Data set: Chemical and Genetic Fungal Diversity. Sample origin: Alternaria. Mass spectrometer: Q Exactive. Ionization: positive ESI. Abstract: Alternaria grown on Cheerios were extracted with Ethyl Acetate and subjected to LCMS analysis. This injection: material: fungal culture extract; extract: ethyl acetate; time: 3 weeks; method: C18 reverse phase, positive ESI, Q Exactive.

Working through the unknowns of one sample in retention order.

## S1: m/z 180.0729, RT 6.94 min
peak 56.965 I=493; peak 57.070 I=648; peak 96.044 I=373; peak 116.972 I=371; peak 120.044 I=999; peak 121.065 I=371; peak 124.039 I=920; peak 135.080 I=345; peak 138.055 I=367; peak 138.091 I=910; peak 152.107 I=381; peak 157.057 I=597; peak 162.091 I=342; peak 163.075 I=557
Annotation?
By mass alone: 96.044 C5H6NO+, 57.070 C4H9+.

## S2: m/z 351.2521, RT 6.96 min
peak 69.070 I=120 "C5H9+"; peak 71.049 I=77 "C4H7O+"; peak 93.070 I=89 "C7H9+"; peak 95.085 I=176 "C7H11+"; peak 107.085 I=104 "C8H11+"; peak 109.101 I=135 "C8H13+"; peak 135.080 I=125 "C9H11O+"; peak 137.096 I=108 "C9H13O+"; peak 173.117 I=130 "C9H17O3+ (loss of C12H18O)"; peak 177.127 I=199 "C12H17O+ (loss of C9H18O3)"; peak 209.153 I=84 "C13H21O2+ (loss of C8H14O2)"; peak 319.226 I=999 "C20H31O3+ (loss of CH4O)"; peak 320.229 I=114; peak 351.252 I=161 "C21H35O4+ precursor"
Annotation?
Ion C21H35O4+, likely [M+H]+ of C21H34O4; structure open.

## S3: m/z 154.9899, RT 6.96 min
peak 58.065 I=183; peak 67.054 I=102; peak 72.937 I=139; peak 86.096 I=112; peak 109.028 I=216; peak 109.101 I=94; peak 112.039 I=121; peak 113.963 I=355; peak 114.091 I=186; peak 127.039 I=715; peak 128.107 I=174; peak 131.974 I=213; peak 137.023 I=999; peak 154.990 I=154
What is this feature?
Reads as iron adduct ion (FeC4H7N2O+). A better scan would help confirm this.

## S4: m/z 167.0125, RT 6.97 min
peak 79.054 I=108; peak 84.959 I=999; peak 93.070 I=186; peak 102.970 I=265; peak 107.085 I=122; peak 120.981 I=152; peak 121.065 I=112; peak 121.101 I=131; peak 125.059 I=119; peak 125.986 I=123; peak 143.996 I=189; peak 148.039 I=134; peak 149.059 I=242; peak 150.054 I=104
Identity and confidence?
Reads as inorganic or metal-containing ion. A better scan would help confirm this.

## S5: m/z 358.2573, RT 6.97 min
peak 55.018 I=148 "C3H3O+"; peak 84.044 I=209 "C4H6NO+"; peak 100.039 I=265 "C4H6NO2+"; peak 102.055 I=593 "C4H8NO2+"; peak 154.050 I=158 "C7H8NO3+"; peak 158.117 I=408 "C8H16NO2+"; peak 166.049 I=182 "C8H8NO3+ (loss of C11H28O2)"; peak 172.060 I=999 "C7H10NO4+ (loss of C12H26O)"; peak 196.096 I=210 "C10H14NO3+ (loss of C9H22O2)"; peak 218.138 I=171 "C10H20NO4+ (loss of C9H16O)"; peak 228.122 I=466 "C11H18NO4+ (loss of C8H18O)"; peak 272.080 I=294; peak 284.185 I=149 "C15H26NO4+ (loss of C4H10O)"; peak 295.096 I=171
Which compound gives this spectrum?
Ion formula probably C19H36NO5+.

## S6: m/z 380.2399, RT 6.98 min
peak 81.070 I=119 "C6H9+"; peak 91.054 I=97 "C7H7+"; peak 95.085 I=71 "C7H11+"; peak 107.085 I=61 "C8H11+"; peak 132.081 I=174 "C9H10N+"; peak 138.055 I=64 "C7H8NO2+"; peak 159.116 I=82 "C12H15+"; peak 170.044 I=192 "C7H8NO4+"; peak 229.194 I=55 "C17H25+ (loss of C2H10NNaO5)"; peak 237.164 I=62 "C18H21+ (loss of CH14NNaO5)"; peak 268.113 I=94; peak 336.195 I=56; peak 362.210 I=70; peak 380.241 I=999 "C19H35NNaO5+ precursor"
Annotation?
Ion formula probably C19H35NNaO5+. Another ion of the same compound would help confirm this.

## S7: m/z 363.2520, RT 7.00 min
peak 69.070 I=387 "C5H9+"; peak 81.070 I=999 "C6H9+"; peak 95.085 I=631 "C7H11+"; peak 102.091 I=457; peak 109.101 I=454 "C8H13+"; peak 123.044 I=287 "C7H7O2+"; peak 123.117 I=456 "C9H15+"; peak 135.117 I=318 "C10H15+"; peak 153.054 I=225 "C8H9O3+"; peak 191.179 I=233 "C14H23+ (loss of C8H12O4)"; peak 283.263 I=272; peak 313.215 I=379 "C21H29O2+ (loss of CH6O2)"; peak 345.241 I=267 "C22H33O3+ (loss of H2O)"; peak 363.253 I=478 "C22H35O4+ precursor"
Which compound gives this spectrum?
Ion C22H35O4+, likely [M+H]+ of C22H34O4; structure open. Likely class: Prenol lipids.

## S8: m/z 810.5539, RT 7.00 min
peak 57.070 I=139 "C4H9+"; peak 71.085 I=344 "C5H11+"; peak 85.101 I=222 "C6H13+"; peak 87.044 I=304 "C4H7O2+"; peak 89.059 I=999 "C4H9O2+"; peak 121.064 I=95 "C8H9O+"; peak 131.070 I=98 "C6H11O3+"; peak 133.086 I=595 "C6H13O3+"; peak 147.080 I=84 "C10H11O+"; peak 165.091 I=59 "C10H13O2+"; peak 175.096 I=61 "C8H15O4+"; peak 177.112 I=171 "C8H17O4+"; peak 247.205 I=209 "C17H27O+"; peak 291.231 I=204 "C19H31O2+"
Identity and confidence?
[M+NH4]+ of C41H76O14; a weak lead is CCCCCCCCCc1ccc(OCCOCCOCCOCCOCCOCCOCCOCCOCCOCCOCCOCCOCCO)cc1 or something close to it.
Candidates for C41H76O14 [M+NH4]+, with the chance of each: CCCCCCCCCc1ccc(OCCOCCOCCOCCOCCOCCOCCOCCOCCOCCOCCOCCOCCO)cc1 23%; CCCCCCC(C)(C)c1ccc(OCCOCCOCCOCCOCCOCCOCCOCCOCCOCCOCCOCCOCCO)cc1 5%; CCC(C)CCC(CC)c1ccc(OCCOCCOCCOCCOCCOCCOCCOCCOCCOCCOCCOCCOCCO)cc1 5%; CCCCCC(C)(CC)c1ccc(OCCOCCOCCOCCOCCOCCOCCOCCOCCOCCOCCOCCOCCO)cc1 3%; something else 64%

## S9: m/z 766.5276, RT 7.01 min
peak 57.070 I=163 "C4H9+"; peak 71.085 I=374 "C5H11+"; peak 85.101 I=231 "C6H13+"; peak 87.044 I=266 "C4H7O2+"; peak 89.059 I=999 "C4H9O2+"; peak 121.065 I=115 "C8H9O+"; peak 130.086 I=51; peak 131.070 I=94 "C6H11O3+"; peak 133.086 I=614 "C6H13O3+"; peak 147.080 I=89 "C10H11O+"; peak 165.091 I=62 "C10H13O2+"; peak 177.112 I=178 "C8H17O4+"; peak 247.205 I=205 "C17H27O+"; peak 291.231 I=215 "C19H31O2+"
Which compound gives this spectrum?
[M+NH4]+ of C39H72O13; a weak lead is CCCCCCCCCc1ccc(OCCOCCOCCOCCOCCOCCOCCOCCOCCOCCOCCOCCO)cc1 or something close to it.
Candidates for C39H72O13 [M+NH4]+, with the chance of each: CCCCCCCCCc1ccc(OCCOCCOCCOCCOCCOCCOCCOCCOCCOCCOCCOCCO)cc1 33%; CCCCCCC(C)(C)c1ccc(OCCOCCOCCOCCOCCOCCOCCOCCOCCOCCOCCOCCO)cc1 4%; something else 63%

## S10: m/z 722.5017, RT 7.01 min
peak 57.070 I=149 "C4H9+"; peak 71.085 I=380 "C5H11+"; peak 85.101 I=231 "C6H13+"; peak 87.044 I=234 "C4H7O2+"; peak 89.059 I=999 "C4H9O2+"; peak 102.091 I=114; peak 121.064 I=112 "C8H9O+"; peak 131.070 I=86 "C6H11O3+"; peak 133.086 I=660 "C6H13O3+"; peak 147.080 I=87 "C10H11O+"; peak 177.112 I=220 "C8H17O4+"; peak 247.205 I=215 "C17H27O+"; peak 291.231 I=262 "C19H31O2+"; peak 340.320 I=93 "C21H42NO2+"
Identity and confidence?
[M+NH4]+ of C37H68O12; a weak lead is CCCCCCCCCc1ccc(OCCOCCOCCOCCOCCOCCOCCOCCOCCOCCOCCO)cc1 or something close to it. Likely class: Phenol ethers.
Candidates for C37H68O12 [M+NH4]+, with the chance of each: CCCCCCCCCc1ccc(OCCOCCOCCOCCOCCOCCOCCOCCOCCOCCOCCO)cc1 37%; CCCCCCC(C)(C)c1ccc(OCCOCCOCCOCCOCCOCCOCCOCCOCCOCCOCCO)cc1 11%; CCC(C)CCC(CC)c1ccc(OCCOCCOCCOCCOCCOCCOCCOCCOCCOCCOCCO)cc1 6%; something else 46%

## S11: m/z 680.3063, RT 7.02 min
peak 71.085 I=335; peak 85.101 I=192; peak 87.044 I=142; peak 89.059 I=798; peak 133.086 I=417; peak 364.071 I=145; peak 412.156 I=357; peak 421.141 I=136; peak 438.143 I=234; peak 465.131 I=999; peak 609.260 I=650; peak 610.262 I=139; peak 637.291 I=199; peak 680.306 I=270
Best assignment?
By mass alone: 133.086 C6H13O3+, 89.059 C4H9O2+, 87.044 C4H7O2+, 85.101 C6H13+, 71.085 C5H11+.

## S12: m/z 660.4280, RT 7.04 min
peak 81.070 I=247 "C6H9+"; peak 84.044 I=399 "C4H6NO+"; peak 95.085 I=500 "C7H11+"; peak 101.071 I=288 "C4H9N2O+"; peak 130.050 I=611 "C5H8NO3+"; peak 147.076 I=666 "C5H11N2O3+"; peak 155.081 I=701 "C7H11N2O2+"; peak 164.070 I=493 "C9H10NO2+"; peak 232.129 I=992 "C9H18N3O4+"; peak 303.267 I=904 "C21H35O+"; peak 304.271 I=254; peak 359.293 I=328 "C24H39O2+"; peak 561.360 I=411 "C28H50N4NaO6+ (loss of C5H9NO)"; peak 660.430 I=999 "C33H59N5NaO7+ precursor"
Identity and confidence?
[M+Na]+ of C33H59N5O7; a weak lead is Isariin, CCCCCCCCCC1CC(=O)NCC(=O)NC(C(C)C)C(=O)NC(CC(C)C)C(=O)NC(C)C(=O)NC(C(C)C)C(=O)O1 or something close to it. Likely class: Peptidomimetics. A better scan would help confirm this.
Candidates for C33H59N5O7 [M+Na]+, with the chance of each: Isariin, CCCCCCCCCC1CC(=O)NCC(=O)NC(C(C)C)C(=O)NC(CC(C)C)C(=O)NC(C)C(=O)NC(C(C)C)C(=O)O1 13%; CCCCCCCC(C)C1CC(=O)NCC(=O)NC(C(C)C)C(=O)NC(CC(C)C)C(=O)NC(C)C(=O)NC(C(C)C)C(=O)O1 (in silico) 4%; something else 83%

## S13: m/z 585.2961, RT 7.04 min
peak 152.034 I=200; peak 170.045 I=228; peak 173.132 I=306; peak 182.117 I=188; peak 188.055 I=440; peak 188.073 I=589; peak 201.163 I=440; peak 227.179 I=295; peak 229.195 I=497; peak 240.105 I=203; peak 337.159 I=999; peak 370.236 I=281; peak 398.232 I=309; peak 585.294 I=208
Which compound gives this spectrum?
By mass alone: 173.132 C13H17+, 170.045 C7H8NO4+.

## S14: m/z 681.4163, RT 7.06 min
peak 123.053 I=29 "C4H8N2NaO+"; peak 152.031 I=25 "C5H7NNaO3+"; peak 221.053 I=38 "C8H10N2NaO4+"; peak 254.111 I=33 "C9H17N3NaO4+"; peak 277.115 I=52 "C12H18N2NaO4+"; peak 349.111 I=61 "C13H18N4NaO6+"; peak 405.173 I=56 "C17H26N4NaO6+"; peak 534.365 I=39 "C31H49N3NaO3+ (loss of C5H9NO4)"; peak 535.351 I=47; peak 553.360 I=271; peak 554.363 I=56; peak 636.396 I=77 "C35H55N3NaO6+ (loss of CH3NO)"; peak 664.391 I=35 "C36H55N3NaO7+ (loss of NH3)"; peak 681.417 I=999 "C36H58N4NaO7+ precursor"
Best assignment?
[M+Na]+ of C36H58N4O7; a weak lead is Fusaristatin A, C=C1NC(=O)C(C)C(CCC(C)C(=O)C=CC(C)=CCCC(C)CCCCCC)OC(=O)C(CCC(N)=O)NC(=O)C(C)CNC1=O or something close to it.
Candidates for C36H58N4O7 [M+Na]+, with the chance of each: Fusaristatin A, C=C1NC(=O)C(C)C(CCC(C)C(=O)C=CC(C)=CCCC(C)CCCCCC)OC(=O)C(CCC(N)=O)NC(=O)C(C)CNC1=O 51%; something else 49%

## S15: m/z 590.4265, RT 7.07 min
peak 57.070 I=167 "C4H9+"; peak 71.085 I=435 "C5H11+"; peak 85.101 I=252 "C6H13+"; peak 87.044 I=140 "C4H7O2+"; peak 89.059 I=999; peak 121.064 I=210 "C8H9O+"; peak 133.086 I=636; peak 147.080 I=82 "C10H11O+"; peak 165.091 I=159 "C10H13O2+"; peak 177.112 I=192; peak 247.205 I=230 "C17H27O+"; peak 291.231 I=300 "C19H31O2+"; peak 447.258 I=72 "C22H39O9+ (loss of C9H21N)"; peak 573.398 I=119 "C31H57O9+ (loss of NH3)"
Annotation?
[M+NH4]+ of C31H56O9; a weak lead is CCCCCCCCCc1ccc(OCCOCCOCCOCCOCCOCCOCCOCCO)cc1 or something close to it. Likely class: Phenol ethers.
Candidates for C31H56O9 [M+NH4]+, with the chance of each: CCCCCCCCCc1ccc(OCCOCCOCCOCCOCCOCCOCCOCCO)cc1 30%; CCCCCCC(C)(C)c1ccc(OCCOCCOCCOCCOCCOCCOCCOCCO)cc1 20%; something else 50%
